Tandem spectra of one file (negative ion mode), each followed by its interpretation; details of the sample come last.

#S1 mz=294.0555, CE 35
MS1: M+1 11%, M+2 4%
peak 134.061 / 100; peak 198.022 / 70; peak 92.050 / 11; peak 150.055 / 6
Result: Tentatively Acetyl-sulfamethoxazole, CC(=O)Nc1ccc(S(=O)(=O)Nc2cc(C)on2)cc1 (C12H13N3O4S, [M-H]-). Class: Benzene and substituted derivatives. Estimated probability 0.53. Eluted at 86 s.
Peak formulas, by exact mass: 198.022 C8H8NO3S- (C4H4N2O lost); 150.055 C8H8NO2-; 134.061 C8H8NO-; 92.050 C6H6N-
Possible structures for C12H13N3O4S [M-H]- (probability): Acetyl-sulfamethoxazole, CC(=O)Nc1ccc(S(=O)(=O)Nc2cc(C)on2)cc1 (0.53); something else (0.47)

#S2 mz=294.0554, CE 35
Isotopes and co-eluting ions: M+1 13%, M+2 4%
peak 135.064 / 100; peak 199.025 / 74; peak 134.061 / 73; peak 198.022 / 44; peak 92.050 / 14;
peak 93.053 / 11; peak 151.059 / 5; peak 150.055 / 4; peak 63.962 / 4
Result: Ion formula C12H12N3O4S-; adduct and structure open. Eluted at 80 s.

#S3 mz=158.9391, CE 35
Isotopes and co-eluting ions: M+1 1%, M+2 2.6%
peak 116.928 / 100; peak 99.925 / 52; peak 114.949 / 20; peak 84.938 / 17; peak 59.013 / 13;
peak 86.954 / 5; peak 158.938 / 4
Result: Likely inorganic or metal-containing ion. Estimated probability 0.80. Eluted at 86 s.

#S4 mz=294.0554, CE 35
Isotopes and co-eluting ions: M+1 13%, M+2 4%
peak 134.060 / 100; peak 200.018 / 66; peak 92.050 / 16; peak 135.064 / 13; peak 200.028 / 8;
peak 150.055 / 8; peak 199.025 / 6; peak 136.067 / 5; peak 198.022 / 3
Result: Tentatively Acetyl-sulfamethoxazole, CC(=O)Nc1ccc(S(=O)(=O)Nc2cc(C)on2)cc1 (C12H13N3O4S, [M-H]-). Class: Benzene and substituted derivatives. Estimated probability 0.56. Eluted at 81 s.
Peak formulas, by exact mass: 200.028 C10H6N3S- (C2H6O4 lost); 150.055 C8H8NO2-; 134.060 C8H8NO-; 92.050 C6H6N-
Possible structures for C12H13N3O4S [M-H]- (probability): Acetyl-sulfamethoxazole, CC(=O)Nc1ccc(S(=O)(=O)Nc2cc(C)on2)cc1 (0.56); something else (0.44)

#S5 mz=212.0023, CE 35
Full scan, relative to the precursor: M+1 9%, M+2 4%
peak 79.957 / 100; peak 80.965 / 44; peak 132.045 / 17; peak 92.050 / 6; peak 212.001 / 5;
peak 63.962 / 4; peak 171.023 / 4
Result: Likely Indoxyl sulfate, O=S(=O)(O)Oc1c[nH]c2ccccc12 (C8H7NO4S, [M-H]-). Class: Organic sulfuric acids and derivatives. Estimated probability 0.73. Eluted at 75 s.
Peak formulas, by exact mass: 212.001 C8H6NO4S- precursor; 132.045 C8H6NO- from *Oc1c[nH]c2ccccc12; 92.050 C6H6N-; 80.965 HO3S-
Possible structures for C8H7NO4S [M-H]- (probability): Indoxyl sulfate, O=S(=O)(O)Oc1c[nH]c2ccccc12 (0.73); 3-hydroxyindole-1-sulfonic acid, O=S(=O)(O)n1cc(O)c2ccccc21 (0.03); something else (0.24)

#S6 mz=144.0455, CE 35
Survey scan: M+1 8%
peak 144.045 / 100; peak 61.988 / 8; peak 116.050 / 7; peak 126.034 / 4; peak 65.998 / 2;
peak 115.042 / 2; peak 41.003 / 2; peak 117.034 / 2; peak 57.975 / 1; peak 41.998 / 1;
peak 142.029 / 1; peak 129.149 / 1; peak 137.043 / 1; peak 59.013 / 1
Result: Ion formula C9H6NO-; adduct and structure open. Estimated probability 1.00. Eluted at 82 s.
Peak formulas, by exact mass: 144.045 C9H6NO- precursor; 117.034 C8H5O- (HCN lost); 116.050 C8H6N- (CO lost); 115.042 C8H5N-•; 65.998 C3NO- (C6H6 lost); 41.998 CNO-; 41.003 C2HO-

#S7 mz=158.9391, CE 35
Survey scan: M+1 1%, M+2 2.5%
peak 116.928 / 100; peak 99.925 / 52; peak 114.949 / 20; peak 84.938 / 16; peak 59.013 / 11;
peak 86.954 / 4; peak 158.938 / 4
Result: Likely inorganic or metal-containing ion. Estimated probability 0.80. Eluted at 81 s.

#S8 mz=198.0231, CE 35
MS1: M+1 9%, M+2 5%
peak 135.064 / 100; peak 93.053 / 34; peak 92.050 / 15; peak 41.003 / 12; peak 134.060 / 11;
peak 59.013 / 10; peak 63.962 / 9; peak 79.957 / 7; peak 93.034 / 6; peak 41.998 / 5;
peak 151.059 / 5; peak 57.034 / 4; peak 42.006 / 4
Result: Ion formula C8H8NO3S-; adduct and structure open. This scan alone may not settle the call. Some main peaks are unassigned, so the spectrum may be mixed. Eluted at 82 s.

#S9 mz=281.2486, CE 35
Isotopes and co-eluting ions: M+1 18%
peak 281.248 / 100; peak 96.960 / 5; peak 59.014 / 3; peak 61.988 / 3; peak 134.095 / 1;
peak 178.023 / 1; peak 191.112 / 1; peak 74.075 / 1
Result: Tentative composition C18H33O2-. Eluted at 83 s.

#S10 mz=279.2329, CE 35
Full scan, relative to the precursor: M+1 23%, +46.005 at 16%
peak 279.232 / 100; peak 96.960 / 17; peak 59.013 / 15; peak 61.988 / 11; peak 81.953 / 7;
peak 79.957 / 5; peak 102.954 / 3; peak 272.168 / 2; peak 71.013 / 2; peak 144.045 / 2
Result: Ion formula C18H31O2-; adduct and structure open. Eluted at 84 s.

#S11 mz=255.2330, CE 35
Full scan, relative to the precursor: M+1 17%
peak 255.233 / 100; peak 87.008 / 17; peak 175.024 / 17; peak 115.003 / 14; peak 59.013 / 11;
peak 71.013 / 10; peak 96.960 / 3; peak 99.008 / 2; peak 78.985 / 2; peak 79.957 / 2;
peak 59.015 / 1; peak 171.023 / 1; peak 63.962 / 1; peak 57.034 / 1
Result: C16H31O2-; most likely C16H32O2 as [M-H]-. No structure assigned. Eluted at 78 s.

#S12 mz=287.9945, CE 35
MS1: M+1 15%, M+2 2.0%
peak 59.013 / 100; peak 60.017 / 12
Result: Candidate ion formulas, none certain: C6H11NO8PS- (71% of fragment height). Low-mass fragments fit 59.013 C2H3O2-. Eluted at 83 s.

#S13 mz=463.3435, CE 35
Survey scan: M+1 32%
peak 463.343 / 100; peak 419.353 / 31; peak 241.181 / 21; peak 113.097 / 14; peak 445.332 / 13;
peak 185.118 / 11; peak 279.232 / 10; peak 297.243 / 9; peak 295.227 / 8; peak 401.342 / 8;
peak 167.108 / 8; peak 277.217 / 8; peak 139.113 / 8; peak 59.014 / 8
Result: C28H47O5-; most likely C28H48O5 as [M-H]-. No structure assigned. Estimated probability 0.88. Eluted at 81 s.
Peak formulas, by exact mass: 463.343 C28H47O5- precursor; 279.232 C18H31O2-; 277.217 C18H29O2-; 185.118 C10H17O3-; 167.108 C10H15O2-; 139.113 C9H15O-; 113.097 C7H13O-; 59.014 C2H3O2-

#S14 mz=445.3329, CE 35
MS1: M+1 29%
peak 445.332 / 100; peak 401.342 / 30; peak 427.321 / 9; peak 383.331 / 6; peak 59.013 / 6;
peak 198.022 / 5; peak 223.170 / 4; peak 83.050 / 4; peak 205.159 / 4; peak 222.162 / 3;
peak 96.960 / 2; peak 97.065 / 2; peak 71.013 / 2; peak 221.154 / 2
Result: C28H45O4-; most likely C28H46O4 as [M-H]-. No structure assigned. Eluted at 79 s.

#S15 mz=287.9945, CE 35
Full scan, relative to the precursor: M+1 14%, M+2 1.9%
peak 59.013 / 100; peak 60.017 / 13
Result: Candidate ion formulas, none certain: C8H8N3O5P2- (60% of fragment height). Low-mass fragments fit 59.013 C2H3O2-. Eluted at 77 s.

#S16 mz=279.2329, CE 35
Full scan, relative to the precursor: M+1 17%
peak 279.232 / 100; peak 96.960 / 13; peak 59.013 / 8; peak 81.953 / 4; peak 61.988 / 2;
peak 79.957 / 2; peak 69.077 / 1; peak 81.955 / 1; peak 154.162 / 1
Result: Ion formula C18H31O2-; adduct and structure open. Eluted at 78 s.

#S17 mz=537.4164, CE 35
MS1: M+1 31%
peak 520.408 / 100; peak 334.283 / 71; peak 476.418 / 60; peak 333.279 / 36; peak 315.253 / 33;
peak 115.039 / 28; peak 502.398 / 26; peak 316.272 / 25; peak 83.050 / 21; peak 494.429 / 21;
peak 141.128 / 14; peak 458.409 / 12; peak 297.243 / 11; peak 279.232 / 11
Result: Ion formula C32H57O6-; adduct and structure open. This scan alone may not settle the call. Some main peaks are unassigned, so the spectrum may be mixed. Eluted at 85 s.

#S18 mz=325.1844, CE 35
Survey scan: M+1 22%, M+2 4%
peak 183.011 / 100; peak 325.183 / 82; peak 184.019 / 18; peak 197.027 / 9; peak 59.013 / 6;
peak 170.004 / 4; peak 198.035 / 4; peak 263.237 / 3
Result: Tentatively 4-dodecan-6-ylbenzenesulfonic acid, CCCCCCC(CCCCC)c1ccc(S(=O)(=O)O)cc1 or a related isomer (C18H30O3S, [M-H]-). Estimated probability 0.52. Eluted at 86 s.
Peak formulas, by exact mass: 325.183 C18H29O3S- precursor; 197.027 C9H9O3S-; 184.019 C8H8O3S-•; 183.011 C8H7O3S-; 59.013 C2H3O2-
Possible structures for C18H30O3S [M-H]- (probability): 4-dodecan-3-ylbenzenesulfonic acid, CCCCCCCCCC(CC)c1ccc(S(=O)(=O)O)cc1 (0.30); 4-dodecan-2-ylbenzenesulfonic acid, CCCCCCCCCCC(C)c1ccc(S(=O)(=O)O)cc1 (0.09); 4-dodecan-6-ylbenzenesulfonic acid, CCCCCCC(CCCCC)c1ccc(S(=O)(=O)O)cc1 (0.03); 4-(4,6,8-trimethylnonan-3-yl)benzenesulfonic acid, CCC(c1ccc(S(=O)(=O)O)cc1)C(C)CC(C)CC(C)C (0.03); something else (0.55)

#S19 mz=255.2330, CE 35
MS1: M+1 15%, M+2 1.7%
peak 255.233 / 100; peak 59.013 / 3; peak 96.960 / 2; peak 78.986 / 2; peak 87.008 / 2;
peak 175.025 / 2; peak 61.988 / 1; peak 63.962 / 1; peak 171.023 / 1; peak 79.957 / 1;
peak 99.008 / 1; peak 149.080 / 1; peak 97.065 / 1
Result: Tentative composition C16H31O2-. Eluted at 83 s.

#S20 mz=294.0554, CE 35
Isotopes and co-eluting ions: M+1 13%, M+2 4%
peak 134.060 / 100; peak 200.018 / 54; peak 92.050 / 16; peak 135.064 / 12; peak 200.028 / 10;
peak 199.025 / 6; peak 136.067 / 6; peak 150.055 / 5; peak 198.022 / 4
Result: Tentatively Acetyl-sulfamethoxazole, CC(=O)Nc1ccc(S(=O)(=O)Nc2cc(C)on2)cc1 (C12H13N3O4S, [M-H]-). Class: Benzene and substituted derivatives. Estimated probability 0.56. Eluted at 80 s.
Peak formulas, by exact mass: 200.028 C10H6N3S- (C2H6O4 lost); 150.055 C8H8NO2-; 134.060 C8H8NO-; 92.050 C6H6N-
Possible structures for C12H13N3O4S [M-H]- (probability): Acetyl-sulfamethoxazole, CC(=O)Nc1ccc(S(=O)(=O)Nc2cc(C)on2)cc1 (0.56); something else (0.44)

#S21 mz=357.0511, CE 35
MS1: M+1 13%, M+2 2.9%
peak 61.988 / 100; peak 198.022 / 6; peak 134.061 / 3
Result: Tentative composition C12H13N4O7S-. Estimated probability 0.58. Eluted at 75 s.
Peak formulas, by exact mass: 198.022 C8H8NO3S-

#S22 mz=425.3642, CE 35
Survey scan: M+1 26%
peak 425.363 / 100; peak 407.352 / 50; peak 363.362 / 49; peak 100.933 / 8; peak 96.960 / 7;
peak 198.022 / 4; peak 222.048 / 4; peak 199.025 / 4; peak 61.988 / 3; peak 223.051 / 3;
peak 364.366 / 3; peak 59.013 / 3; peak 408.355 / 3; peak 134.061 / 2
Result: Tentatively the lipid FA 26:1;O2 (C26H50O4, [M-H]-). This scan alone may not settle the call. Estimated probability 0.54. Eluted at 79 s.
Peak formulas, by exact mass: 425.363 C26H49O4- precursor; 407.352 C26H47O3- (H2O lost); 363.362 C25H47O- (CH2O3 lost); 59.013 C2H3O2-

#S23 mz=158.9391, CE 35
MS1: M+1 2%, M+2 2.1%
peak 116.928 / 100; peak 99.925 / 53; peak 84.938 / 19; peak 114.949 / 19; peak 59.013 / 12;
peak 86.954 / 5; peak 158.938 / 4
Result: Likely inorganic or metal-containing ion. Estimated probability 0.80. Eluted at 76 s.

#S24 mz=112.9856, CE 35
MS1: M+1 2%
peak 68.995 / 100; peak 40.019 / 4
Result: Tentatively Trifluoroacetic acid, O=C(O)C(F)(F)F or a related isomer (C2HF3O2, [M-H]-). Class: Carboxylic acids and derivatives. Estimated probability 0.52. Eluted at 81 s.
Peak formulas, by exact mass: 68.995 CF3- (CO2 lost)
Possible structures for C2HF3O2 [M-H]- (probability): Trifluoroacetic acid, O=C(O)C(F)(F)F (0.49); something else (0.51)

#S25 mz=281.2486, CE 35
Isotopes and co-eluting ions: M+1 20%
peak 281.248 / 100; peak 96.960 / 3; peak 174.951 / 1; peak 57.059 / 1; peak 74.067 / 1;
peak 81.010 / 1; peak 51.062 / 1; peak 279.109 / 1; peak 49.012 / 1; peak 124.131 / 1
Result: Tentative composition C18H33O2-. Eluted at 78 s.

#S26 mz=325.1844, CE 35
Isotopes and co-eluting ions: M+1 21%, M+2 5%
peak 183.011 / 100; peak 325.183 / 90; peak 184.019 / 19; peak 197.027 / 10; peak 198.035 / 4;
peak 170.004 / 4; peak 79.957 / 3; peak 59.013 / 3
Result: Tentatively 4-dodecan-6-ylbenzenesulfonic acid, CCCCCCC(CCCCC)c1ccc(S(=O)(=O)O)cc1 or a related isomer (C18H30O3S, [M-H]-). Class: Benzene and substituted derivatives. Estimated probability 0.52. Eluted at 81 s.
Peak formulas, by exact mass: 325.183 C18H29O3S- precursor; 197.027 C9H9O3S-; 184.019 C8H8O3S-•; 183.011 C8H7O3S-
Possible structures for C18H30O3S [M-H]- (probability): 4-dodecan-3-ylbenzenesulfonic acid, CCCCCCCCCC(CC)c1ccc(S(=O)(=O)O)cc1 (0.30); 4-dodecan-2-ylbenzenesulfonic acid, CCCCCCCCCCC(C)c1ccc(S(=O)(=O)O)cc1 (0.09); 4-dodecan-6-ylbenzenesulfonic acid, CCCCCCC(CCCCC)c1ccc(S(=O)(=O)O)cc1 (0.03); 4-(4,6,8-trimethylnonan-3-yl)benzenesulfonic acid, CCC(c1ccc(S(=O)(=O)O)cc1)C(C)CC(C)CC(C)C (0.03); something else (0.55)

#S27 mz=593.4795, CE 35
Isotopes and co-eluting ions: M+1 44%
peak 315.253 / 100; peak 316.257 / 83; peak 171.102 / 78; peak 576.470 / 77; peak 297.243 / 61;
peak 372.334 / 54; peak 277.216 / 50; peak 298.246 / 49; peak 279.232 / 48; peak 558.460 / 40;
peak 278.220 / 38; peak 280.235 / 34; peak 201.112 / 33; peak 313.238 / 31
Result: Ion formula C36H65O6-; adduct and structure open. This scan alone may not settle the call. Eluted at 82 s.

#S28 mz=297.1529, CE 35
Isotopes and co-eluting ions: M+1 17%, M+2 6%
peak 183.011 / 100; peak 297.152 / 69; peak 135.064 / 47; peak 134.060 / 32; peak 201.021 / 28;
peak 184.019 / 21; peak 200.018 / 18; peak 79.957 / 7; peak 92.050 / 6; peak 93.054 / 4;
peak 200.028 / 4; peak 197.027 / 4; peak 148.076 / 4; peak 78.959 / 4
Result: Tentative composition C16H25O3S-. Eluted at 78 s.

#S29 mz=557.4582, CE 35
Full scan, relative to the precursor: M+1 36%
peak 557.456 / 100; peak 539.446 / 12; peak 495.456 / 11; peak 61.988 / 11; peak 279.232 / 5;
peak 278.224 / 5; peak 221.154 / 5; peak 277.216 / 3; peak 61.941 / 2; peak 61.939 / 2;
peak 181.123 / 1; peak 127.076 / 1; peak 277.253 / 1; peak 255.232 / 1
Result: Tentative composition C36H61O4-. Eluted at 77 s.

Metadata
Species: Homo sapiens
Instrument: Thermo Orbitrap Fusion Lumos Tribrid
Clinical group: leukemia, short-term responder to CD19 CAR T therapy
Time: day 28 after CAR T infusion
Material: bone marrow serum
Treatment: CD19 CAR T cell therapy
Method: HILIC negative
Sample metadata: sample source: Bone marrow serum
Title: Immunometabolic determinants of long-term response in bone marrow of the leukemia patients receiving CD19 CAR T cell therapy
